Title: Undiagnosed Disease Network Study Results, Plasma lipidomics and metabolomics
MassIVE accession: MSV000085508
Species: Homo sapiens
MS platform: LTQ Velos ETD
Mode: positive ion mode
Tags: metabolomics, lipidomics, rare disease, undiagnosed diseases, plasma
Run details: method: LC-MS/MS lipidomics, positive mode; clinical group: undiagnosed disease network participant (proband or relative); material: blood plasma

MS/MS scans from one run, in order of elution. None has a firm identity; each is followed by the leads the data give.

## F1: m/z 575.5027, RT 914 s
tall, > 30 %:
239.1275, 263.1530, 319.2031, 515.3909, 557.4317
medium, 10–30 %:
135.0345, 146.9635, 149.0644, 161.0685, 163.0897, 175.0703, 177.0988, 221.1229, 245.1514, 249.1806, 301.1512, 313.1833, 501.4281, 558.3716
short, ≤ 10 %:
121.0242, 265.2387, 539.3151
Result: Ion formula C37H67O4+; adduct and structure open. A better scan would help confirm this.

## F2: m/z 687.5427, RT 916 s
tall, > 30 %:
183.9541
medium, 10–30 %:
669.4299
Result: Ion formula C38H76N2O6P+; adduct and structure open. A better scan would help confirm this.

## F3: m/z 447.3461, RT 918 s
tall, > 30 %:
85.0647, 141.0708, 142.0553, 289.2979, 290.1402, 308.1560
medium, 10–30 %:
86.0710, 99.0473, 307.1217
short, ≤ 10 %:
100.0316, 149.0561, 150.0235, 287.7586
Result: Best ion formula, uncertain: C28H47O4+. Much of the strong signal is not assigned to this ion.

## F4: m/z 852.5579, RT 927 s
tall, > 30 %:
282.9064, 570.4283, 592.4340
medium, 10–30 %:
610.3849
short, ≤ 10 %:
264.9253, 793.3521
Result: Best ion formula, uncertain: C43H83NO13P+. This ion alone may not settle the call. Much of the strong signal is not assigned to this ion.

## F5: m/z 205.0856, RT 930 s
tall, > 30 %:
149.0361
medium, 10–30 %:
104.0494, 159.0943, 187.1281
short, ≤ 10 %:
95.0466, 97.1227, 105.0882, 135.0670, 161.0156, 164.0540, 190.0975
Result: Best ion formula, uncertain: C12H13O3+. A better scan would help confirm this. Much of the strong signal is not assigned to this ion.

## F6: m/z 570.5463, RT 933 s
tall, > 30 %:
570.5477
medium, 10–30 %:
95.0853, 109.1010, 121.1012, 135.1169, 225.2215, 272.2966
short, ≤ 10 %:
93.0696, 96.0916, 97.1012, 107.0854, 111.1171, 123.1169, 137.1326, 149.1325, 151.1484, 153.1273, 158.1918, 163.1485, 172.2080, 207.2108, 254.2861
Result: Low-mass fragments fit 163.1485 C12H19+, 153.1273 C10H17O+, 151.1484 C11H19+, 149.1325 C11H17+, 137.1326 C10H17+, 135.1169 C10H15+, 123.1169 C9H15+, 121.1012 C9H13+, 111.1171 C8H15+, 109.1010 C8H13+, 107.0854 C8H11+, 97.1012 C7H13+, 95.0853 C7H11+, 93.0696 C7H9+. No formula scored well. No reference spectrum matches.

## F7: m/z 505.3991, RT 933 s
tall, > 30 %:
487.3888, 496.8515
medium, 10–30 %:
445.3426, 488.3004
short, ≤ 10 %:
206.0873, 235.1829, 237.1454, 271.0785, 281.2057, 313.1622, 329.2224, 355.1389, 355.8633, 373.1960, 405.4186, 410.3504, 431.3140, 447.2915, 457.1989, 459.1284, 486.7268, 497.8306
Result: Best ion formula, uncertain: C30H53N2O4+. A better scan would help confirm this. Much of the strong signal is not assigned to this ion.

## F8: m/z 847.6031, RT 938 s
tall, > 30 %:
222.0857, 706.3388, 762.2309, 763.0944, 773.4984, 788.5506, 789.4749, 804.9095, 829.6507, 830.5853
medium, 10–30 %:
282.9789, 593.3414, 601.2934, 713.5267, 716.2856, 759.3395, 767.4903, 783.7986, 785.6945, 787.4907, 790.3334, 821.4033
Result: Best ion formula, uncertain: C48H83N2O10+. A better scan would help confirm this. Much of the strong signal is not assigned to this ion.

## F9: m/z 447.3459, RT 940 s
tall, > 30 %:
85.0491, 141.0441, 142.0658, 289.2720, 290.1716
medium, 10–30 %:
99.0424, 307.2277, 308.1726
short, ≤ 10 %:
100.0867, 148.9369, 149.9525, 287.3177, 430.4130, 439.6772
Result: Best ion formula, uncertain: C28H47O4+. A better scan would help confirm this. Much of the strong signal is not assigned to this ion.

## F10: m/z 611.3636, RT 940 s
tall, > 30 %:
499.2397 [C32H36O3P+ (loss of C8H16)]
medium, 10–30 %:
443.1777 [C28H28O3P+ (loss of C12H24)], 555.3027 [C36H44O3P+ (loss of C4H8)]
Result: Best ion formula, uncertain: C40H52O3P+. Class: Benzene and substituted derivatives. Estimated probability 0.66.
Structure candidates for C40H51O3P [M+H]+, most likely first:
- CC(C)(C)c1ccc(OP(Oc2ccc(-c3ccccc3)cc2)Oc2ccc(C(C)(C)C)cc2C(C)(C)C)c(C(C)(C)C)c1 (in silico), p=0.10
- none of these, p=0.90

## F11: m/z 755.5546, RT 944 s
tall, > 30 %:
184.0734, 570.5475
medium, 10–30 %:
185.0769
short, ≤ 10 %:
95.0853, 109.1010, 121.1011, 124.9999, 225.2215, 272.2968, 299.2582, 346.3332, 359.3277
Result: Formula candidates: C45H75N2O7+, score 0.08. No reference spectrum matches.

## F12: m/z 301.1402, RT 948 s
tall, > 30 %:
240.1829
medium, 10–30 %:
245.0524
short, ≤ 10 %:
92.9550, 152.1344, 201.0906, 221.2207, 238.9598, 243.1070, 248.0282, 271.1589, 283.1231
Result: Best ion formula, uncertain: C16H22NaO4+. A better scan would help confirm this.

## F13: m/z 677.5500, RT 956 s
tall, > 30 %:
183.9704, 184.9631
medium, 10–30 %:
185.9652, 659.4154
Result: Reads as inorganic or metal-containing ion. A better scan would help confirm this. Estimated probability 0.78.

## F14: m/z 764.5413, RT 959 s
tall, > 30 %:
194.9551, 570.5013 [C34H69NO3P+ (loss of C6H10O7)], 592.4941 [C36H66NO5+ (loss of C4H13O5P)]
short, ≤ 10 %:
176.9948, 195.9777, 448.3088, 522.3894, 591.6030, 610.5206, 746.5328
Result: A weak lead: PS 34:0, C40H78NO10P, [M+H]+. A better scan would help confirm this. Estimated probability 0.68.

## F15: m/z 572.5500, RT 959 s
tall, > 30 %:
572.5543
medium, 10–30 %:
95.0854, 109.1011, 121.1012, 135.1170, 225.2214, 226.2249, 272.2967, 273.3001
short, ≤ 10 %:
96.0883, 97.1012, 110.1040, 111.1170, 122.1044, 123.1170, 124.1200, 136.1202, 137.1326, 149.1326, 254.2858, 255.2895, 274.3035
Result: Low-mass fragments fit 149.1326 C11H17+, 137.1326 C10H17+, 135.1170 C10H15+, 123.1170 C9H15+, 121.1012 C9H13+, 111.1170 C8H15+, 109.1011 C8H13+, 97.1012 C7H13+, 95.0854 C7H11+. No formula scored well. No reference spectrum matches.

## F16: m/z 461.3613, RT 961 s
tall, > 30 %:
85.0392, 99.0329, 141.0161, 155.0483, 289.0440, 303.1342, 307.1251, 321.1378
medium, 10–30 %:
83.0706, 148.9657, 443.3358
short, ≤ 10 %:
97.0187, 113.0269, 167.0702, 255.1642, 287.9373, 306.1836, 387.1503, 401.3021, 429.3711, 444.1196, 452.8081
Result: Best ion formula, uncertain: C29H49O4+. A better scan would help confirm this. Much of the strong signal is not assigned to this ion.

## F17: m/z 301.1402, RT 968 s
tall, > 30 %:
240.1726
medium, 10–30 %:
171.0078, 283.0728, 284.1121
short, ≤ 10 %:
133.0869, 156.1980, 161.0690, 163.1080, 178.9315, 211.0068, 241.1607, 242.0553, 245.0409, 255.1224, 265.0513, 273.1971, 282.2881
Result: Ion formula C16H22NaO4+; adduct and structure open. This ion alone may not settle the call.

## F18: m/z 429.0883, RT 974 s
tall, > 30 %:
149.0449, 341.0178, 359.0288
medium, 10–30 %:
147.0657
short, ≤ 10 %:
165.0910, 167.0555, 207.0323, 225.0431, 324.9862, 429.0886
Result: Reads as siloxane background ion. Estimated probability 0.95.

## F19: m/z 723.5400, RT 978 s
tall, > 30 %:
540.4756 [C34H63NNaO2+ (loss of C5H14NO4P)], 664.4683 [C36H68NNaO6P+ (loss of C3H9N)]
medium, 10–30 %:
146.9820 [C2H5NaO4P+]
short, ≤ 10 %:
500.4836, 518.4939, 723.5429 [C39H77N2NaO6P+ precursor]
Result: A weak lead: SM 34:2;O2, C39H77N2O6P, [M+Na]+. Estimated probability 0.55.

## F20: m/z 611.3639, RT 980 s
tall, > 30 %:
499.2396 [C32H36O3P+ (loss of C8H16)]
medium, 10–30 %:
443.1776 [C28H28O3P+ (loss of C12H24)], 555.3026 [C36H44O3P+ (loss of C4H8)]
short, ≤ 10 %:
611.3649 [C40H52O3P+ precursor]
Result: Best ion formula, uncertain: C40H52O3P+. Class: Benzene and substituted derivatives. Estimated probability 0.66.
Structure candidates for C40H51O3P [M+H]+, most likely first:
- CC(C)(C)c1ccc(OP(Oc2ccc(-c3ccccc3)cc2)Oc2ccc(C(C)(C)C)cc2C(C)(C)C)c(C(C)(C)C)c1 (in silico), p=0.10
- none of these, p=0.90

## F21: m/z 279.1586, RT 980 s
tall, > 30 %:
149.0233 [C8H5O3+ (loss of C8H18O)]
Result: Likely formula C16H22O4 ([M+H]+, ion C16H23O4+). Class: Benzene and substituted derivatives. Estimated probability 0.79.
Structure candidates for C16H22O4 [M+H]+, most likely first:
- Dibutyl phthalate, CCCCOC(=O)c1ccccc1C(=O)OCCCC, p=0.27
- Diisobutyl phthalate, CC(C)COC(=O)c1ccccc1C(=O)OCC(C)C, p=0.07
- Octyl hydrogen phthalate, CCCCCCCCOC(=O)c1ccccc1C(=O)O, p=0.07
- none of these, p=0.59

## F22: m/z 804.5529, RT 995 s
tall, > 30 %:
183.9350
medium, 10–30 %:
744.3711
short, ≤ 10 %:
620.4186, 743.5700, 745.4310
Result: Ion formula C46H79NO8P+; adduct and structure open. A better scan would help confirm this. Much of the strong signal is not assigned to this ion.
